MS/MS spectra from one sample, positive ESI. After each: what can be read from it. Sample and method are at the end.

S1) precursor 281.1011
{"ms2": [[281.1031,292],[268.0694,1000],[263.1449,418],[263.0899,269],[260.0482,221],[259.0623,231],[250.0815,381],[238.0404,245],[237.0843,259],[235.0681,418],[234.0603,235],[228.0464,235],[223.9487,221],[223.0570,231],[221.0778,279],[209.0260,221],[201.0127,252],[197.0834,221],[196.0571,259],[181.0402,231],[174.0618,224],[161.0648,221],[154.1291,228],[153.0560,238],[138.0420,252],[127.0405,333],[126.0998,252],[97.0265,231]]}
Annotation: Mass differences fit H2O to 263.0899, C2H4O2 to 221.0778. Eluted at 138 s.

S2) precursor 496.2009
{"ms2": [[397.1132,167,"C18H21O10+ (loss of C2H13NO3)"],[347.1307,204,"C15H23O9+ (loss of C5H11NO4)"],[337.1011,209],[318.1216,174,"C13H20NO8+ (loss of C7H14O5)"],[317.1201,174],[309.0866,193],[306.1261,141],[303.1270,154,"C10H23O10+ (loss of C10H11NO3)"],[284.0677,165],[281.1052,200],[267.1552,176],[267.1175,169],[262.1163,167],[261.1084,444],[259.0840,167],[252.1332,191],[251.1285,283,"C14H19O4+"],[227.0886,202],[223.0570,167],[197.0773,207],[186.0836,178],[185.1047,141],[185.0800,1000,"C9H13O4+"],[154.0649,138,"C11H8N+"],[153.0558,198,"C8H9O3+"],[132.9210,138],[115.0397,189,"C5H7O3+"],[101.0608,149,"C5H9O2+"]]}
Annotation: Best ion formula, uncertain: C20H34NO13+. A better scan would help confirm this. Confidence 0.82. Eluted at 139 s.

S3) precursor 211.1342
{"ms2": [[211.1365,417],[194.0836,95],[193.1326,166],[180.0855,106],[179.1370,115],[175.0782,92],[170.1259,113],[169.1240,224,"C10H17O2+ (loss of C2H2O)"],[169.0850,97,"C9H13O3+ (loss of C3H6)"],[167.1208,100],[167.0308,92],[166.0610,91],[153.0917,246,"C9H13O2+ (loss of C3H6O)"],[150.0613,169],[149.0862,124],[149.0602,1000,"C9H9O2+ (loss of C3H10O)"],[135.0807,86,"C9H11O+ (loss of C3H8O2)"],[135.0450,97],[133.9843,95],[112.9709,89],[111.0812,97,"C7H11O+ (loss of C5H8O2)"],[109.0626,276],[108.0533,88],[105.9575,145],[105.0333,363,"C7H5O+ (loss of C5H14O2)"],[99.0424,92],[77.9101,100],[76.0419,98]]}
Annotation: Best ion formula, uncertain: C12H19O3+. Confidence 0.59. Eluted at 140 s.

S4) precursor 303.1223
{"ms2": [[303.1228,111,"C17H19O5+ precursor"],[284.1307,45],[273.1164,45],[270.0722,45],[268.1573,45],[264.9701,46],[261.0589,50],[258.0762,43],[255.0292,52],[253.0904,54],[230.0700,53],[227.1793,45],[213.0897,47,"C14H13O2+ (loss of C3H6O3)"],[211.0919,43],[205.1234,45,"C13H17O2+ (loss of C4H2O3)"],[195.0783,61],[190.0378,46],[181.0620,86],[163.0769,43,"C10H11O2+ (loss of C7H8O3)"],[156.0950,44],[149.0576,56],[144.0843,48],[139.0662,79],[138.0606,51],[137.0605,1000,"C8H9O2+ (loss of C9H10O3)"],[132.9850,44],[128.0360,59],[76.0766,45]]}
Annotation: C17H19O5+; most likely C17H18O5 as [M+H]+. No structure assigned. A better scan would help confirm this. Confidence 0.76. Eluted at 141 s.

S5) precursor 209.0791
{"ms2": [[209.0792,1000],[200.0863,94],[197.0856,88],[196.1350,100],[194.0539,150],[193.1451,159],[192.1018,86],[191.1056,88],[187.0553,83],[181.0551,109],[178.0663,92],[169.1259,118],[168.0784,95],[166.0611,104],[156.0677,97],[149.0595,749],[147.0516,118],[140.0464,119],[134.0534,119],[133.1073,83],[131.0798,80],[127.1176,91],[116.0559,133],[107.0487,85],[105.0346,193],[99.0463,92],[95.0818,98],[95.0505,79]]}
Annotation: Best ion formula, uncertain: C9H14NaO4+. Eluted at 142 s.

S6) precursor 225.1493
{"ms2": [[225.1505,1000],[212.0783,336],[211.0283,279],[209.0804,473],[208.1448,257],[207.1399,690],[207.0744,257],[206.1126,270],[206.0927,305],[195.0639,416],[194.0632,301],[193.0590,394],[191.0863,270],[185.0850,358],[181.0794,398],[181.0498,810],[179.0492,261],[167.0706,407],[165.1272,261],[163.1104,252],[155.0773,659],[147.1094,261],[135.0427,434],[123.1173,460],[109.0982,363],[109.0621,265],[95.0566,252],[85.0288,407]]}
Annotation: Best ion formula, uncertain: C13H21O3+. Much of the strong signal is not assigned to this ion. Eluted at 144 s.

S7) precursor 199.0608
{"ms2": [[199.0608,737,"C9H11O5+ precursor"],[196.0682,122],[191.0974,117],[182.0520,111],[181.0878,195],[181.0503,138,"C9H9O4+ (loss of H2O)"],[178.0517,103],[175.0678,98],[173.0810,103],[156.0758,141],[155.0707,666,"C8H11O3+ (loss of CO2)"],[155.0133,106],[154.1587,151],[152.0406,103],[140.0479,1000],[136.0636,109],[127.0257,95],[126.0328,116],[123.0426,328,"C7H7O2+ (loss of C2H4O3)"],[121.1111,100],[121.0673,168],[121.0301,157],[119.0600,105],[109.0622,105],[107.0862,111],[95.0896,111],[95.0477,155],[91.0535,147,"C7H7+ (loss of C2H4O5)"]]}
Annotation: Tentatively Syringic acid, COc1cc(C(=O)O)cc(OC)c1O (C9H10O5, [M+H]+). Confidence 0.56. Eluted at 145 s.
Ranked candidates for C9H10O5 [M+H]+: Syringic acid, COc1cc(C(=O)O)cc(OC)c1O: 0.56; 3-Hydroxy-4,5-dimethoxybenzoic acid, COc1cc(C(=O)O)cc(O)c1OC: 0.21; none of these: 0.23

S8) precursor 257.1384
{"ms2": [[257.1364,408,"C13H21O5+ precursor"],[248.1299,120],[239.1313,258],[239.0891,195],[237.1028,120],[234.7757,131],[227.0957,140],[221.1553,154],[221.1182,207,"C13H17O3+ (loss of 2 H2O)"],[209.1241,121],[208.9945,139],[203.1069,137,"C13H15O2+ (loss of 3 H2O)"],[193.1301,131],[183.1026,471,"C10H15O3+ (loss of C3H6O2)"],[182.1005,137],[181.0854,258,"C10H13O3+ (loss of C3H8O2)"],[179.0715,121,"C10H11O3+ (loss of C3H10O2)"],[166.0997,220],[165.0900,807,"C10H13O2+ (loss of C3H8O3)"],[163.0759,315,"C10H11O2+ (loss of C3H10O3)"],[150.0639,127],[139.1375,144],[137.0590,1000,"C8H9O2+ (loss of C5H12O3)"],[133.0986,144],[133.0643,771,"C9H9O+ (loss of C4H12O4)"],[124.8438,135],[105.0367,125],[99.9527,123]]}
Annotation: Best ion formula, uncertain: C13H21O5+. Confidence 0.81. Eluted at 146 s.

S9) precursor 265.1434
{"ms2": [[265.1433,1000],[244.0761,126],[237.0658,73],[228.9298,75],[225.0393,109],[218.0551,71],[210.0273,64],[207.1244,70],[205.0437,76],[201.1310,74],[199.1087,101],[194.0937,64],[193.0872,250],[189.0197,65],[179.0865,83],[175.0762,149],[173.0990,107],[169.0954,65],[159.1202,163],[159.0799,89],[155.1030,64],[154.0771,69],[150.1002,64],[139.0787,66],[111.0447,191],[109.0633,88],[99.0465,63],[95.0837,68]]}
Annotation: Best ion formula, uncertain: C15H21O4+. Eluted at 153 s.

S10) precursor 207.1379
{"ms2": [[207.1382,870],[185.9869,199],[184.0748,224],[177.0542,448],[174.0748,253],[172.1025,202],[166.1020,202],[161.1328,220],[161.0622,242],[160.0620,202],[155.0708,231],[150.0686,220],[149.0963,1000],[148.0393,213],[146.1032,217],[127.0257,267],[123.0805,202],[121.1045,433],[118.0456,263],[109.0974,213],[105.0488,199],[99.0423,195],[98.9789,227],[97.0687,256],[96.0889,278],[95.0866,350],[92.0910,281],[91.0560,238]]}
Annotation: Best ion formula, uncertain: C13H19O2+. Much of the strong signal is not assigned to this ion. Eluted at 153 s.

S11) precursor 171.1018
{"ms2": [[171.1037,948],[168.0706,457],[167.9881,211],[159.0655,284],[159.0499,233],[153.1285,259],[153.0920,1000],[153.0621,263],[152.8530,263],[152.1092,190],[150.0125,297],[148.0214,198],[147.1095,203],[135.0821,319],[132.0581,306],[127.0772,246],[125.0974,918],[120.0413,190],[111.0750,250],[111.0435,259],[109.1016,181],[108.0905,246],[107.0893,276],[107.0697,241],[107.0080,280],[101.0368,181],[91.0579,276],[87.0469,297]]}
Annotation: Mass differences fit H2O to 153.0920. Low-mass fragments fit 125.0974 C8H13O+, 109.1016 C8H13+. Eluted at 154 s.

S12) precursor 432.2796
{"ms2": [[432.2802,429,"C18H42NO10+ precursor"],[417.1784,98],[416.2619,166],[415.3322,87],[415.2518,1000,"C18H39O10+ (loss of NH3)"],[414.2476,90],[404.2129,83],[327.1947,116],[263.1159,140],[259.0873,98],[251.0225,93],[250.0791,90],[233.0802,83],[223.1075,90],[221.1399,126,"C10H21O5+ (piece *CCOCCOCCOCCOCCO)"],[215.1459,86],[207.0960,128],[205.0895,83],[177.1443,83],[177.1113,155,"C8H17O4+ (piece *CCOCCOCCOCCO)"],[164.0942,93],[163.1710,90],[159.0802,85,"C11H11O+"],[151.0372,96],[150.0693,99],[133.0848,310,"C6H13O3+ (piece *CCOCCOCCO)"],[99.9765,94],[89.0590,83,"C4H9O2+ (piece *CCOCCO)"]]}
Annotation: [M+NH4]+ of C18H38O10, probably Nonaethylene glycol, OCCOCCOCCOCCOCCOCCOCCOCCOCCO. Likely class: Organooxygen compounds. A better scan would help confirm this. Confidence 0.78. Eluted at 158 s.
Ranked candidates for C18H38O10 [M+NH4]+: Nonaethylene glycol, OCCOCCOCCOCCOCCOCCOCCOCCOCCO: 0.78; none of these: 0.22

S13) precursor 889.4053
{"ms2": [[718.2998,53],[665.6333,63],[609.2413,53,"C26H41O16+"],[563.7019,55],[474.1770,50],[473.1471,65],[467.1891,70],[447.1912,72],[446.2085,113],[445.2110,302,"C21H33O10+"],[433.1284,61,"C25H21O7+"],[427.1860,72],[399.1799,51,"C23H27O6+"],[299.0605,56,"C9H15O11+"],[283.1517,103,"C15H23O5+"],[266.1462,198],[265.2000,65,"C13H29O5+"],[265.1435,1000,"C15H21O4+"],[253.0994,54,"C20H13+"],[247.1339,242,"C15H19O3+"],[229.1255,86],[197.0915,49],[193.0858,85,"C11H13O3+"],[183.9778,60],[163.0772,56],[133.0470,58],[116.1095,49],[109.9213,65]]}
Annotation: [2M+H]+ of C21H32O10; a weak lead is dihydrophaseic acid 4-O-glucoside, CC(C=CC1(O)C2(C)COC1(C)CC(OC1OC(CO)C(O)C(O)C1O)C2)=CC(=O)O or something close to it. This ion alone may not settle the call. Confidence 0.53. Eluted at 159 s.

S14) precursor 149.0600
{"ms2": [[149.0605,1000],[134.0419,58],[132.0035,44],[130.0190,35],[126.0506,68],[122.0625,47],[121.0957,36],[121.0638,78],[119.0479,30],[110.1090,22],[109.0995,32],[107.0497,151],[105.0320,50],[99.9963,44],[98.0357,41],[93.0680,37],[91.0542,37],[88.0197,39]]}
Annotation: C9H9O2+; most likely C9H8O2 as [M+H]+. No structure assigned. Eluted at 159 s.

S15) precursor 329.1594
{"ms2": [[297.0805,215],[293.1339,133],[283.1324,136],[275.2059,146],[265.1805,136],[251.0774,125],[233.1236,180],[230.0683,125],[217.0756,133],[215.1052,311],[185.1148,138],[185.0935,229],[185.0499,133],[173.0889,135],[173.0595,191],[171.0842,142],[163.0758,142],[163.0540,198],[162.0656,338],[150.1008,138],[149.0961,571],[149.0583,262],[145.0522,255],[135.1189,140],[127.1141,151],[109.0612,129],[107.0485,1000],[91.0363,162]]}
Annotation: Composition C16H25O7+; not identified further. A better scan would help confirm this. Eluted at 160 s.

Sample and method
Sample origin: Homo sapiens
Instrument: maXis (Bruker Daltonics maXis series)
Preparation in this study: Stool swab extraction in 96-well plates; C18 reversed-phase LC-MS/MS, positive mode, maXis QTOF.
This injection: material: human stool
Study: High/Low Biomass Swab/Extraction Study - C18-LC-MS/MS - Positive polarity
Keywords: HighBiomass, LowBiomass
Repository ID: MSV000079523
